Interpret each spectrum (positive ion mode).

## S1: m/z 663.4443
{"ions": [[56.0530, 4], [89.0597, 6], [105.0699, 16, "C8H9+"], [119.0843, 5], [175.1093, 13, "C10H16NaO+"], [195.0991, 46, "C9H16NaO3+"], [207.0986, 7, "C10H16NaO3+"], [209.1142, 8, "C10H18NaO3+"], [219.1359, 6, "C12H20NaO2+"], [221.1146, 9, "C11H18NaO3+"], [223.0909, 5], [247.1303, 100, "C13H20NaO3+"], [251.1246, 15, "C12H20NaO4+"], [267.1210, 9, "C12H20NaO5+"], [281.1361, 15, "C13H22NaO5+"], [297.1321, 26], [298.8788, 5], [317.2115, 12, "C20H29O3+"], [318.2188, 7], [319.2258, 8, "C20H31O3+"], [335.2179, 29], [351.2140, 12, "C18H32NaO5+"], [367.2062, 7], [403.2002, 5], [403.2474, 17], [503.3343, 6, "C28H48NaO6+"]]}
Annotation: Ion formula probably C36H64NaO9+. Another ion of the same compound would help confirm this. tR 7.8 min.

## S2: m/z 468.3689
{"ions": [[55.0547, 8, "C4H7+"], [60.0448, 5, "C2H6NO+"], [67.0546, 7, "C5H7+"], [69.0702, 7, "C5H9+"], [71.0858, 3], [72.0447, 3], [72.0810, 100, "C4H10N+"], [74.0603, 4], [79.0544, 8, "C6H7+"], [81.0701, 12, "C6H9+"], [83.0858, 6, "C6H11+"], [93.0700, 4], [95.0855, 10, "C7H11+"], [97.1014, 7, "C7H13+"], [107.0857, 6, "C8H11+"], [109.1013, 6, "C8H13+"], [118.0862, 98, "C5H12NO2+"], [121.1012, 4], [124.1122, 18, "C8H14N+"], [141.0907, 8, "C8H13O2+"], [170.1170, 5, "C9H16NO2+"], [188.1279, 8, "C9H18NO3+"], [214.1435, 8, "C11H20NO3+"], [245.2269, 4], [334.3085, 6], [380.3164, 7, "C23H42NO3+ (loss of C4H8O2)"], [468.3645, 6, "precursor"]]}
Annotation: Ion formula probably C27H50NO5+. tR 7.8 min.

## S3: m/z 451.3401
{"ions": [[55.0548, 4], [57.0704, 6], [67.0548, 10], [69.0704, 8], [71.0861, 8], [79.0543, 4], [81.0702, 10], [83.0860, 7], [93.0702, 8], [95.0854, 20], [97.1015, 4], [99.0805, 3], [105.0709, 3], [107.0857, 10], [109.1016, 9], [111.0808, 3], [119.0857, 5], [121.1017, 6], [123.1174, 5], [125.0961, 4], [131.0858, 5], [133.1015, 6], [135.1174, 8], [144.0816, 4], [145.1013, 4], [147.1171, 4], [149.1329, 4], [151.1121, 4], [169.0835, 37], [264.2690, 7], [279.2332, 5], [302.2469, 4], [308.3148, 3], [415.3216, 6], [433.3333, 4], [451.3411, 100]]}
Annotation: Low-mass fragments fit 151.1121 C10H15O+, 149.1329 C11H17+, 147.1171 C11H15+, 145.1013 C11H13+, 133.1015 C10H13+, 131.0858 C10H11+, 125.0961 C8H13O+, 119.0857 C9H11+, 111.0808 C7H11O+, 109.1016 C8H13+, 107.0857 C8H11+, 99.0805 C6H11O+, 97.1015 C7H13+, 95.0854 C7H11+, 93.0702 C7H9+, 83.0860 C6H11+, 81.0702 C6H9+, 79.0543 C6H7+, 69.0704 C5H9+. tR 7.8 min.

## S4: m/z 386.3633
{"ions": [[55.0547, 3], [57.0704, 7, "C4H9+"], [60.0449, 20, "C2H6NO+"], [67.0546, 9, "C5H7+"], [69.0702, 5, "C5H9+"], [70.0654, 5, "C4H8N+"], [81.0700, 14, "C6H9+"], [83.0855, 6, "C6H11+"], [88.0758, 26, "C4H10NO+"], [95.0855, 13, "C7H11+"], [97.1012, 6, "C7H13+"], [102.0914, 19, "C5H12NO+"], [109.1012, 8, "C8H13+"], [120.0652, 6, "C4H10NO3+"], [123.1169, 4], [266.2841, 14, "C18H36N+"], [280.2998, 20, "C19H38N+"], [284.2947, 18, "C18H38NO+"], [298.3101, 24, "C19H40NO+ (loss of C4H8O2)"], [327.2266, 5], [350.3419, 8, "C23H44NO+ (loss of 2 H2O)"], [368.3524, 100, "C23H46NO2+ (loss of H2O)"], [386.3626, 4, "precursor"]]}
Annotation: Likely the lipid Cer 23:0;O2 (C23H47NO3, [M+H]+). tR 7.9 min.

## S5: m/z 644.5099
{"ions": [[55.0547, 32, "C4H7+"], [57.0703, 17, "C4H9+"], [67.0546, 74, "C5H7+"], [69.0702, 53, "C5H9+"], [79.0543, 27, "C6H7+"], [81.0701, 100, "C6H9+"], [83.0857, 49, "C6H11+"], [85.0651, 15, "C5H9O+"], [91.0541, 26, "C7H7+"], [93.0699, 39, "C7H9+"], [95.0855, 63, "C7H11+"], [97.0647, 21, "C6H9O+"], [97.1012, 42, "C7H13+"], [99.0805, 19, "C6H11O+"], [105.0695, 25, "C8H9+"], [107.0854, 31, "C8H11+"], [109.1012, 71, "C8H13+"], [111.0805, 17, "C7H11O+"], [119.0855, 23, "C9H11+"], [121.1012, 42], [123.1169, 19, "C9H15+"], [125.0961, 25, "C8H13O+"], [133.1009, 44, "C10H13+"], [135.1166, 28, "C10H15+"], [139.1118, 26, "C9H15O+"], [147.1164, 23, "C11H15+"], [149.1323, 14, "C11H17+"], [151.1119, 22, "C10H15O+"], [155.1068, 25, "C9H15O2+"], [161.1324, 19, "C12H17+"], [169.1222, 27, "C10H17O2+"], [173.1174, 28, "C9H17O3+"], [189.1120, 17, "C9H17O4+"], [245.2268, 16, "C18H29+"], [277.2165, 36, "C18H29O2+"], [349.1988, 15]]}
Annotation: Ion formula probably C36H70NO8+. tR 7.9 min.

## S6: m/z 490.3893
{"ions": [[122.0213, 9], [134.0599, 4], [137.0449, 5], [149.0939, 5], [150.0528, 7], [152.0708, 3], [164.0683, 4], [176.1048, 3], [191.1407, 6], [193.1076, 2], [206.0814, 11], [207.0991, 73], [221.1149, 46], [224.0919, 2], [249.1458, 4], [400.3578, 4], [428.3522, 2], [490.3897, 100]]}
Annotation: Ion formula probably C30H52NO4+. Another ion of the same compound would help confirm this. Much of the strong signal is not assigned to this ion. tR 8.0 min.

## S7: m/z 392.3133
{"ions": [[111.0418, 13, "C4H8NaO2+"], [303.2295, 6, "C18H32NaO2+ (loss of C4H11NO)"], [304.2316, 23], [304.2613, 100, "C18H35NNaO+ (loss of C4H8O2)"]]}
Annotation: Ion formula probably C22H43NNaO3+. tR 8.0 min.

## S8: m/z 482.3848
{"ions": [[81.0701, 6, "C6H9+"], [86.0965, 100, "C5H12N+"], [95.0855, 5, "C7H11+"], [107.0854, 4], [109.1012, 4], [132.1019, 85, "C6H14NO2+"], [170.1176, 3], [228.1597, 3], [348.3268, 10, "C23H42NO+"], [394.3307, 6, "C24H44NO3+ (loss of C4H8O2)"]]}
Annotation: Ion formula probably C28H52NO5+. Another ion of the same compound would help confirm this. tR 8.1 min.

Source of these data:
Source given for the study: environmental samples
Instrument: Q Exactive
Study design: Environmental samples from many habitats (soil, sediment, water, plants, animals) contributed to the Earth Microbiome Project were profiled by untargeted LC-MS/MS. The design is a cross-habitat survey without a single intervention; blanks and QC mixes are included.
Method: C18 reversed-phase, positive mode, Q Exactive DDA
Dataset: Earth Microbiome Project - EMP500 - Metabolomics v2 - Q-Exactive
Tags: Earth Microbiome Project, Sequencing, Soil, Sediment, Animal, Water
